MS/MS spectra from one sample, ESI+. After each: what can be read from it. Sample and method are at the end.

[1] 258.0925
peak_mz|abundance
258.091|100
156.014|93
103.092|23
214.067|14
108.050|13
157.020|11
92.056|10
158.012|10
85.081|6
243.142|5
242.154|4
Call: Ion formula probably C10H16N3O3S+. A better scan would help confirm this. Some main peaks are unassigned, so the spectrum may be mixed. Retention time: 0.6 min.

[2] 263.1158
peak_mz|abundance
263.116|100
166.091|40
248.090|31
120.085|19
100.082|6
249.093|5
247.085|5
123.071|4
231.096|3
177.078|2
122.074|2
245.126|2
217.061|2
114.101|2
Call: Ion formula probably C12H15N4O3+. A better scan would help confirm this. Retention time: 0.6 min.

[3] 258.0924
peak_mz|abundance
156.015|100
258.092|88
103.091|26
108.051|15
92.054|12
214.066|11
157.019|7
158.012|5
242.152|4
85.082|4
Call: Ion formula probably C10H16N3O3S+. A better scan would help confirm this. Some main peaks are unassigned, so the spectrum may be mixed. Retention time: 0.6 min.

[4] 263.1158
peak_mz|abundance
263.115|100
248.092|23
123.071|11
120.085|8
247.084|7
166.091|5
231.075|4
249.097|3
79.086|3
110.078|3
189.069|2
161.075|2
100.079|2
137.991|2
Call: Ion formula probably C12H15N4O3+. A better scan would help confirm this. Retention time: 0.6 min.

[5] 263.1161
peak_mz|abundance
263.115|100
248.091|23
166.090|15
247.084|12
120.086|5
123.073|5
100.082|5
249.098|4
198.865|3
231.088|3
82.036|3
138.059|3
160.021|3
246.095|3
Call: Ion formula probably C12H15N4O3+. A better scan would help confirm this. Retention time: 0.6 min.

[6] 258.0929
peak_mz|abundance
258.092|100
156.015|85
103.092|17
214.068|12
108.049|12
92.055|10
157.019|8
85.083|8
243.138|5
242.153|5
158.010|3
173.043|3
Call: Ion formula probably C10H16N3O3S+. A better scan would help confirm this. Some main peaks are unassigned, so the spectrum may be mixed. Retention time: 0.6 min.

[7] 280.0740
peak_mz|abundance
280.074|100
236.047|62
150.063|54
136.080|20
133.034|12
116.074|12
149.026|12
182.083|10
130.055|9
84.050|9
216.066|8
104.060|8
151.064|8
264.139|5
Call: Ion C10H15N3NaO3S+, likely [M+Na]+ of C10H15N3O3S; structure open. Likely class: Benzene and substituted derivatives. Another ion of the same compound would help confirm this. (p = 0.84). Retention time: 0.6 min.
Peak assignments: 280.074 C10H15N3NaO3S+ precursor | 150.063 C5H9N3NaO+ | 149.026 C5H9O3S+

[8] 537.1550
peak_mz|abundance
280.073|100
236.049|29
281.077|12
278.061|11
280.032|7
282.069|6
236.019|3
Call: Tentative formulas, best first: C24H29N2O10S+ (score 0.08, explains 85%). Retention time: 0.6 min.

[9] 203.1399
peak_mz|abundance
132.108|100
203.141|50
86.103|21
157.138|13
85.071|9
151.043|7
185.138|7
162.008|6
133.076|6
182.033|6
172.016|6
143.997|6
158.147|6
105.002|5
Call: Ion formula C9H19N2O3+; adduct and structure open. A better scan would help confirm this. Some main peaks are unassigned, so the spectrum may be mixed. Retention time: 0.6 min.

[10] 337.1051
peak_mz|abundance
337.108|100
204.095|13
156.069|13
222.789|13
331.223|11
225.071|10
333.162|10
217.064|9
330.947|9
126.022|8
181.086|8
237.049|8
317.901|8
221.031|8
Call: Ion formula probably C18H18NaO5+. Another ion of the same compound would help confirm this. Retention time: 0.6 min.

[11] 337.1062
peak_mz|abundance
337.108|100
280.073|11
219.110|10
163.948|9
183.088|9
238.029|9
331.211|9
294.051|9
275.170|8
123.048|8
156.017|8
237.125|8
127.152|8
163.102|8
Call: Ion formula probably C18H18NaO5+. Another ion of the same compound would help confirm this. Retention time: 0.6 min.

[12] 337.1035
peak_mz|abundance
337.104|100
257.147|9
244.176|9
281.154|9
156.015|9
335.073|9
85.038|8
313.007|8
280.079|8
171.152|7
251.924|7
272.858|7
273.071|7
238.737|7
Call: Ion formula probably C18H18NaO5+. Another ion of the same compound would help confirm this. Retention time: 0.7 min.

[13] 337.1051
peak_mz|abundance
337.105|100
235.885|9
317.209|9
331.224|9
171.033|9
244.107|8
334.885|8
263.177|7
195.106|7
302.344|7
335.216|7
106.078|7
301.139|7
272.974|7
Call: Ion formula probably C18H18NaO5+. Another ion of the same compound would help confirm this. Retention time: 0.7 min.

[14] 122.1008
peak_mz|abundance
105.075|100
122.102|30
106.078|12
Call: Ion formula probably C5H16NS+. A better scan would help confirm this. Retention time: 0.7 min.

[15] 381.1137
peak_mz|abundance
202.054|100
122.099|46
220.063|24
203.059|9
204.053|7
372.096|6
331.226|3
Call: Ion formula probably C12H26N2NaO6S2+. (p = 0.75). Retention time: 0.8 min.
Peak assignments: 202.054 C8H12NO3S+

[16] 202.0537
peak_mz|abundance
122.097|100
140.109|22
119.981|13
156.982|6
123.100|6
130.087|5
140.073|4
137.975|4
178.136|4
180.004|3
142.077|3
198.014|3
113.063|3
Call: Ion C8H12NO3S+, likely [M+H]+ of C8H11NO3S; structure open. A better scan would help confirm this. (p = 0.71). Retention time: 0.8 min.
Peak assignments: 130.087 C6H12NO2+ loss of C2OS | 122.097 C8H12N+ loss of SO3

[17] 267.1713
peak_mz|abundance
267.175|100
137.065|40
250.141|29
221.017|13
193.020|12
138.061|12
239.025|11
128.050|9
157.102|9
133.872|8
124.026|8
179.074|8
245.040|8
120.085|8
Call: Small ions: 157.102 C12H13+. Retention time: 0.9 min.

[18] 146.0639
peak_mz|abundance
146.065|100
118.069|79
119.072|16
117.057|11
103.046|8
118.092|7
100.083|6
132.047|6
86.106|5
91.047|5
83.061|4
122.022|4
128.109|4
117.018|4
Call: Mass differences fit CO to 118.069. Small ions: 83.061 C4H7N2+. Retention time: 0.9 min.

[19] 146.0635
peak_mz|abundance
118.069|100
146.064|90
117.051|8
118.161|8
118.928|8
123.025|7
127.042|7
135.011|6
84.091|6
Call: Ion C6H12NOS+, likely [M+H]+ of C6H11NOS; structure open. (p = 0.83). Retention time: 0.9 min.
Peak assignments: 146.064 C6H12NOS+ precursor | 118.069 C5H12NS+ loss of CO
Chance of each structure for C6H11NOS [M+H]+: 1,4,4-trimethyl-5H-1,2-thiazol-3-one, CS1=NC(=O)C(C)(C)C1 19% | 3-(ethylamino)thiolan-2-one, CCNC1CCSC1=O 5% | not listed 76%

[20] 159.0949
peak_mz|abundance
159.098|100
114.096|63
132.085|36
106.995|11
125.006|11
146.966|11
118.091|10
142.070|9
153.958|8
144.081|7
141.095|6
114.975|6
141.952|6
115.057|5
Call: Mass differences fit HCN to 132.085. Retention time: 0.9 min.

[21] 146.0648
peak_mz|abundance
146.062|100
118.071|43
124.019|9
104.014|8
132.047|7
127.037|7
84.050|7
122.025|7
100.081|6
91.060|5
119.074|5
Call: Ion formula probably C6H12NOS+. A better scan would help confirm this. Retention time: 0.9 min.

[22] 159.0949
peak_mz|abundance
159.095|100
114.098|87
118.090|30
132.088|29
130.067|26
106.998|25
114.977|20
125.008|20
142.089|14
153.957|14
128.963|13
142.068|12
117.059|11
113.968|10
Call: Mass differences fit NH3 to 142.068. Retention time: 1.0 min.

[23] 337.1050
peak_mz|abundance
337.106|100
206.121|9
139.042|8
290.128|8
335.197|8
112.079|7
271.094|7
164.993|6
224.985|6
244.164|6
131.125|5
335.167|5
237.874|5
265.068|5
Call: Ion formula probably C18H18NaO5+. Another ion of the same compound would help confirm this. Retention time: 1.2 min.

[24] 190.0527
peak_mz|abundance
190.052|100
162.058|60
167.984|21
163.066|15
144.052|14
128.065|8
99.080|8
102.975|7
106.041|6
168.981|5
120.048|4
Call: Ion C7H12NO3S+, likely [M+H]+ of C7H11NO3S; structure open. A better scan would help confirm this. (p = 0.85). Retention time: 1.3 min.
Peak assignments: 190.052 C7H12NO3S+ precursor | 162.058 C6H12NO2S+ loss of CO | 120.048 C4H10NOS+ loss of C3H2O2 | 99.080 C6H11O+ loss of CHNO2S
Chance of each structure for C7H11NO3S [M+H]+: CC(NC1CCSC1=O)C(=O)O 9% | CC1(C)SCC(C(=O)O)N1C=O 8% | 3-[formyl(methyl)amino]thiolane-3-carboxylic acid, CN(C=O)C1(C(=O)O)CCSC1 4% | 3-formyl-5,5-dimethyl-1,3-thiazolidine-4-carboxylic acid, CC1(C)SCN(C=O)C1C(=O)O 3% | 6,6-dimethyl-5-oxothiomorpholine-3-carboxylic acid, CC1(C)SCC(C(=O)O)NC1=O 3% | not listed 73%

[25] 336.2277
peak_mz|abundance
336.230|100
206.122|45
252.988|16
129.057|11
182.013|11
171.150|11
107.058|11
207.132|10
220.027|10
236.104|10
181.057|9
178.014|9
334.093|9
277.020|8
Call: Ion formula C18H30N3O3+; adduct and structure open. A better scan would help confirm this. Retention time: 1.4 min.

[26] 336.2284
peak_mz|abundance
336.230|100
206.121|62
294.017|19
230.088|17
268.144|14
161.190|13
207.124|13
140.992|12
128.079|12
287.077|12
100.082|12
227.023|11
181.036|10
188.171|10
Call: Ion formula C18H30N3O3+; adduct and structure open. A better scan would help confirm this. Some main peaks are unassigned, so the spectrum may be mixed. Retention time: 1.5 min.

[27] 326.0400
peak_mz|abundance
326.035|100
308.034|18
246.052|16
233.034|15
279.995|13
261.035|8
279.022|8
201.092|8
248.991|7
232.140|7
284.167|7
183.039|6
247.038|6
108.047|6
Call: Ion formula probably C11H12N5O3S2+. A better scan would help confirm this. Retention time: 1.5 min.

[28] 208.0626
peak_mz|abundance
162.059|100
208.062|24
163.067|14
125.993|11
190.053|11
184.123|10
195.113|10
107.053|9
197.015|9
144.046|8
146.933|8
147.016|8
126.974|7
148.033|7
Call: Ion C7H14NO4S+, likely [M+H]+ of C7H13NO4S; structure open. A better scan would help confirm this. (p = 0.76). Retention time: 1.5 min.
Peak assignments: 208.062 C7H14NO4S+ precursor | 190.053 C7H12NO3S+ loss of H2O | 162.059 C6H12NO2S+ loss of CH2O2 | 107.053 C4H11OS+

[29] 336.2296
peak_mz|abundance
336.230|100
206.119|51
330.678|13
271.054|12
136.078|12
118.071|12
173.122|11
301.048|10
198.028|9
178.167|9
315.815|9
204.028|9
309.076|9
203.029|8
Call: Ion formula C18H30N3O3+; adduct and structure open. A better scan would help confirm this. Retention time: 1.5 min.

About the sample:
Organism or sample type: Homo sapiens
Instrument: impact
Study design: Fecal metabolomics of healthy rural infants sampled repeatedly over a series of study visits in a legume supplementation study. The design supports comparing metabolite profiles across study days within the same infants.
Time: day 14
Clinical group: healthy
Method: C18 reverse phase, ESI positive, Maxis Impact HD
Material: feces
Extract: ethanol-water (9:1)
Data set: Malawi Legume Study
Tags: Stool, metabolomics
